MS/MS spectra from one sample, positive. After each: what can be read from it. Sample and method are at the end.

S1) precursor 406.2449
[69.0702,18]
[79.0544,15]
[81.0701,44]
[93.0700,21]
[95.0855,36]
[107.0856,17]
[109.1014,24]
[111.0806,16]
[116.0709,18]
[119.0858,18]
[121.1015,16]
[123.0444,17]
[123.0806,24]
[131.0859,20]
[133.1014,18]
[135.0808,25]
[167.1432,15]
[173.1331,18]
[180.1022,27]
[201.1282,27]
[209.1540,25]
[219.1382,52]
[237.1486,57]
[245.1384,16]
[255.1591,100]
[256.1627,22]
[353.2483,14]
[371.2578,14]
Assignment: Ion formula probably C19H36NO8+. A better scan would help confirm this. (p = 0.88). RT = 225 s

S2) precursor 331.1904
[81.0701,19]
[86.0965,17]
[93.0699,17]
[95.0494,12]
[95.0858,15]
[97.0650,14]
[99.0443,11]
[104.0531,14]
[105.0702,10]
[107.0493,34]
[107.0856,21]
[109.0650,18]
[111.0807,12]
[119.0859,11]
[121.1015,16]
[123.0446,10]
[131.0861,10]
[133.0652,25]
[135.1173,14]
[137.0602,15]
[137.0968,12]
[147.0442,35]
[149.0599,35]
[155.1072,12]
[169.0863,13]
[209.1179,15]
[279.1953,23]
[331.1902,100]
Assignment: Fragments with one fitting formula: 107.0856 C8H11+, 107.0493 C7H7O+, 81.0701 C6H9+. No formula scored well. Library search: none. RT = 211 s

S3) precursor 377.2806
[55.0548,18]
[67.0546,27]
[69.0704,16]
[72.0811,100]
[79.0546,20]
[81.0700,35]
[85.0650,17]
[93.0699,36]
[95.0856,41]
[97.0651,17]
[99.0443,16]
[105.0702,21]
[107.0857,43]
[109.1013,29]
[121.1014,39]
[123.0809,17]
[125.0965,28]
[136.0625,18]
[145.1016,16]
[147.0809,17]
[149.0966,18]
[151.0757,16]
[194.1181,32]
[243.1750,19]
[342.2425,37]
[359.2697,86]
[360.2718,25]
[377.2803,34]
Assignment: Mass differences fit H2O to 359.2697. Main product ions: 359.2697 C22H35N2O2+, 107.0857 C8H11+, 95.0856 C7H11+, 72.0811 C4H10N+. Ion formula probably C22H37N2O3+. (p = 0.57). RT = 223 s

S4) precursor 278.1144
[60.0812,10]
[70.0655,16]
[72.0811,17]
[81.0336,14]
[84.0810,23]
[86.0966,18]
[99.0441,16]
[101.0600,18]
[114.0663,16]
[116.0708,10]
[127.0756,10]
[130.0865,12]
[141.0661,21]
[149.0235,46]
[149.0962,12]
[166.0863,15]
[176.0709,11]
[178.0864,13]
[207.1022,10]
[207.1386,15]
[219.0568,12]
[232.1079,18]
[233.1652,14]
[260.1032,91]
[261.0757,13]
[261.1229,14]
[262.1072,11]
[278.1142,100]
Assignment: Mass differences fit H2O to 260.1032, CH2O2 to 232.1079. C13H16N3O4+; most likely C13H15N3O4 as [M+H]+. No structure assigned. A better scan would help confirm this. (p = 0.75). RT = 107 s

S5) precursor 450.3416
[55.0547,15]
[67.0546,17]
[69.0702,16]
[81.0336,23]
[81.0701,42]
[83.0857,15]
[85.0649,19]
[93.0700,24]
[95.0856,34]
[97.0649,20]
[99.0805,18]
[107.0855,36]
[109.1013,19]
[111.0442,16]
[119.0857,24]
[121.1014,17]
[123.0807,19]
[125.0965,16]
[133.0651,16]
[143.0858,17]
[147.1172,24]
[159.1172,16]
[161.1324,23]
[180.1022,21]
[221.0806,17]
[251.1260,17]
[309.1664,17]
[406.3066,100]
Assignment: Fragments with one fitting formula: 107.0855 C8H11+, 95.0856 C7H11+, 81.0701 C6H9+. No formula scored well. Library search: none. RT = 229 s

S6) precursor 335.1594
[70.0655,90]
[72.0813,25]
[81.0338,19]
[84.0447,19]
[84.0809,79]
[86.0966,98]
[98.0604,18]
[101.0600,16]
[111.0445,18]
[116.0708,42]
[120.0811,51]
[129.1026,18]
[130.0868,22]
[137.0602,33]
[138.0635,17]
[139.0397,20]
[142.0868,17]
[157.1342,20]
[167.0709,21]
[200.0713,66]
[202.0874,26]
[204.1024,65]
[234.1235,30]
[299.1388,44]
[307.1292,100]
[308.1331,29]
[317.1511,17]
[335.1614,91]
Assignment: Mass differences fit C2H4 to 307.1292, 2 H2O to 299.1388. Fragments with one fitting formula: 86.0966 C5H12N+, 84.0809 C5H10N+, 70.0655 C4H8N+. Possible markers: 86.0966 (leucine or isoleucine immonium), 84.0809 (lysine or pipecolate immonium), 70.0655 (proline immonium). Tentative formulas, best first: C17H23N2O5+ 0.77. Top candidate: [M+H]+ of C17H22N2O5. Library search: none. RT = 129 s

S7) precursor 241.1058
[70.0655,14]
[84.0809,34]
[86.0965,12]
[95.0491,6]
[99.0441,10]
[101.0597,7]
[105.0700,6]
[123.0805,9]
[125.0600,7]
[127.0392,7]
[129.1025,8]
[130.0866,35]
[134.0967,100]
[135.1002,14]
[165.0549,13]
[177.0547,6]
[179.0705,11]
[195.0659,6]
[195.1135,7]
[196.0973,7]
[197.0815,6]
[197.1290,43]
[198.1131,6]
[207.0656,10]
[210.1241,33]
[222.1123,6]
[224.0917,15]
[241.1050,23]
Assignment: Fragments with one fitting formula: 134.0967 C9H12N+, 130.0866 C6H12NO2+, 84.0809 C5H10N+. Possible markers: 84.0809 (lysine or pipecolate immonium). No formula scored well. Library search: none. RT = 100 s

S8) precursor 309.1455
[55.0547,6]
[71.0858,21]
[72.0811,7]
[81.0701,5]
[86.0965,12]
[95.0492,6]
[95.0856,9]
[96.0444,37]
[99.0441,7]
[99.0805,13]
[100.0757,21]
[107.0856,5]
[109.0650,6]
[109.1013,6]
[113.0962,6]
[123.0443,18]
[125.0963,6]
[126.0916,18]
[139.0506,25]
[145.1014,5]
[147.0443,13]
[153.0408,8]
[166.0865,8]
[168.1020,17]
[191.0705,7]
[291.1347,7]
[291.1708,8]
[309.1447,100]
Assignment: Mass differences fit H2O to 291.1347. Fragment formulas: 139.0506 C6H7N2O2+, 126.0916 C7H12NO+, 123.0443 C7H7O2+, 100.0757 C5H10NO+, 96.0444 C5H6NO+, 71.0858 C5H11+. Ion formula probably C15H21N2O5+. (p = 0.56). RT = 178 s

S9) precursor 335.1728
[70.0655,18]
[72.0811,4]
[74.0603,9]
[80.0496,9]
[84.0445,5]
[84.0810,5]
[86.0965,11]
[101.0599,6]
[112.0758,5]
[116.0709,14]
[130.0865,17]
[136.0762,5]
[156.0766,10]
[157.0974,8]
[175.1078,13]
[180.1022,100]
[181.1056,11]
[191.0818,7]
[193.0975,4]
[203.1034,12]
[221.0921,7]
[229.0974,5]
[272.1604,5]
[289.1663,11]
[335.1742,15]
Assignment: Fragments with one fitting formula: 130.0865 C6H12NO2+, 116.0709 C5H10NO2+, 70.0655 C4H8N+. Possible markers: 70.0655 (proline immonium). Tentative formulas, best first: C16H23N4O4+ 0.25. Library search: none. RT = 63 s

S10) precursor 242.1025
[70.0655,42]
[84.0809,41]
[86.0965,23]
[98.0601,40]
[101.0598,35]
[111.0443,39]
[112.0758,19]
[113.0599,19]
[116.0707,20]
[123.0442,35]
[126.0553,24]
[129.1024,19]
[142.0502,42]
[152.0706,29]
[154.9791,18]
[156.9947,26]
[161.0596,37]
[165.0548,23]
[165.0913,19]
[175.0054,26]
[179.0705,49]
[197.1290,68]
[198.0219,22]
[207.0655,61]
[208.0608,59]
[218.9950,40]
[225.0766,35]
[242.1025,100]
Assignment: Mass differences fit NH3 to 225.0766, H2O + NH3 to 207.0655, C5H7NO3 to 113.0599. Ion formula probably C11H16NO5+. (p = 0.78). RT = 52 s

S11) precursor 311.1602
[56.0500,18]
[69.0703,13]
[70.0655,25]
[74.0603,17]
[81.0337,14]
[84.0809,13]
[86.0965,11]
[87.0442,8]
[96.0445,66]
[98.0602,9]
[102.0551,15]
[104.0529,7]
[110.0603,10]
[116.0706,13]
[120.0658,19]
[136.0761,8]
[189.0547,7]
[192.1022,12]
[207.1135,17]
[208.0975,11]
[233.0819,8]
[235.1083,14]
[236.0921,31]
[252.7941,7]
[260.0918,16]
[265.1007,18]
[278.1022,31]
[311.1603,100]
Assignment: Ion formula probably C15H23N2O5+. This ion alone may not settle the call. (p = 0.58). RT = 96 s

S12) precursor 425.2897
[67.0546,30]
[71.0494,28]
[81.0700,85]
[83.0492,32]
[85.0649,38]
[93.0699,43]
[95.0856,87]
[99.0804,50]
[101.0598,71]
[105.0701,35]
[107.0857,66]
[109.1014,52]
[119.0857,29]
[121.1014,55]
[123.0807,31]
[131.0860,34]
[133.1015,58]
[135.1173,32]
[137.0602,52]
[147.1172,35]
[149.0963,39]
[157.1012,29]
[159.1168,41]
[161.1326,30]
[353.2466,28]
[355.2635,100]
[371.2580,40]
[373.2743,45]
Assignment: Mass differences fit 3 H2O to 371.2580. Fragments: 101.0598 C5H9O2+, 95.0856 C7H11+, 81.0700 C6H9+. C24H41O6+; most likely C24H40O6 as [M+H]+. No structure assigned. (p = 0.74). RT = 246 s

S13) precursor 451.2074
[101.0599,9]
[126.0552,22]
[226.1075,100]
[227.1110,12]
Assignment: C22H31N2O8+; most likely C11H15NO4 as [2M+H]+. No structure assigned. This ion alone may not settle the call. (p = 0.72). RT = 45 s

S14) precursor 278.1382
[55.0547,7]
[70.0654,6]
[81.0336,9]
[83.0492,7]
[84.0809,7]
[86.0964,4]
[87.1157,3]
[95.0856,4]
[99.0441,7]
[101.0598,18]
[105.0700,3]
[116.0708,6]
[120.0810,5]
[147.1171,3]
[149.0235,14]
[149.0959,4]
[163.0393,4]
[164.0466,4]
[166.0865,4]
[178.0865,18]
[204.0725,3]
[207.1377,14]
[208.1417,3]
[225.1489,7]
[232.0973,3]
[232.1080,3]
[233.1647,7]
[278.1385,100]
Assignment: Mass differences fit C2H6O to 232.0973, C5H7NO3 to 149.0959. Ion formula probably C15H20NO4+. (p = 0.57). RT = 99 s

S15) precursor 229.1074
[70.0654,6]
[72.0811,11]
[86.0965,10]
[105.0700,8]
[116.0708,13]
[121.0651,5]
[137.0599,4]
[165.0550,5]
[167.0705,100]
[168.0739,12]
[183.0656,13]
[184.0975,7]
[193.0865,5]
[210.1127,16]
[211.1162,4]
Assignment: Mass differences fit C2H6O to 183.0656. Fragments with one fitting formula: 105.0700 C8H9+, 86.0965 C5H12N+, 72.0811 C4H10N+. No formula scored well. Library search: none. RT = 102 s

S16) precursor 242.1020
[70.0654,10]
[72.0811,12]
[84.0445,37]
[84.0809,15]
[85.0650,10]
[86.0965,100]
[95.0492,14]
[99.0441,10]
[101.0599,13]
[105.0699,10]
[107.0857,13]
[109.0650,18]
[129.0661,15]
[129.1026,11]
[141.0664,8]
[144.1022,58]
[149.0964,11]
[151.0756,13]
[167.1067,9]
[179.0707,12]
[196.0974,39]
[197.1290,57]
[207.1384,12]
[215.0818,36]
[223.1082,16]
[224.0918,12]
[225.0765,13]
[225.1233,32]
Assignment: Mass differences fit NH3 to 225.0765, H2O to 224.0918, CH2O2 to 196.0974. Peaks explained: 144.1022 C7H14NO2+, 86.0965 C5H12N+. Ion formula probably C11H16NO5+. (p = 0.85). RT = 124 s

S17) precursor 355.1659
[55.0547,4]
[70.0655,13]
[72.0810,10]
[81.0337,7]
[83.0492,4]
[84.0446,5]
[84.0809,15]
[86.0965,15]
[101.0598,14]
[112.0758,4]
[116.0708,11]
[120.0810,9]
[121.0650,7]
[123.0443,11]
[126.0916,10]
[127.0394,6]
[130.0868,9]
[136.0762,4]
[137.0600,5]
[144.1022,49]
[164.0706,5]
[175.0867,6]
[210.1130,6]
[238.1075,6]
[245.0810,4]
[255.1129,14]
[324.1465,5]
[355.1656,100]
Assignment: Tentative formulas, best first: C20H23N2O4+ 0.50. Top candidate: [M+H]+ of C20H22N2O4. Assuming C20H23N2O4+: fragment formulas: 144.1022 C7H14NO2+, 101.0598 C5H9O2+, 86.0965 C5H12N+, 84.0809 C5H10N+. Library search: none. RT = 142 s

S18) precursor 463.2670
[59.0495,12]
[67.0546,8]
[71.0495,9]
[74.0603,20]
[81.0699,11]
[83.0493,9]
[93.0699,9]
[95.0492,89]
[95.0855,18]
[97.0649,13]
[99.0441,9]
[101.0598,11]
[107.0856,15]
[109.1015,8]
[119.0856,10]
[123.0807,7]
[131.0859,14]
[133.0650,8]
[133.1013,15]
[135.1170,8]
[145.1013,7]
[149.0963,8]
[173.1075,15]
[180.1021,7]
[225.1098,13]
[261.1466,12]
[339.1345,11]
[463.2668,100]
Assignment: C24H40NaO7+; most likely C24H40O7 as [M+Na]+. No structure assigned. This ion alone may not settle the call. (p = 0.78). RT = 240 s

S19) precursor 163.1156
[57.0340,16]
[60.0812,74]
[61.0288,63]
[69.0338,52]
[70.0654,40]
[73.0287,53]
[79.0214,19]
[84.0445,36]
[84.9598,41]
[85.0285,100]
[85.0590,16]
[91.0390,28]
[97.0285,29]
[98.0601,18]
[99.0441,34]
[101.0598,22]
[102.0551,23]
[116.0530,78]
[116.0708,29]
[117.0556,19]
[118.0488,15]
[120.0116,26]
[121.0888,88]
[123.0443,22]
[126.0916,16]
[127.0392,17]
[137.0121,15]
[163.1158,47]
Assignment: No formula scored well. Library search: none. RT = 18 s

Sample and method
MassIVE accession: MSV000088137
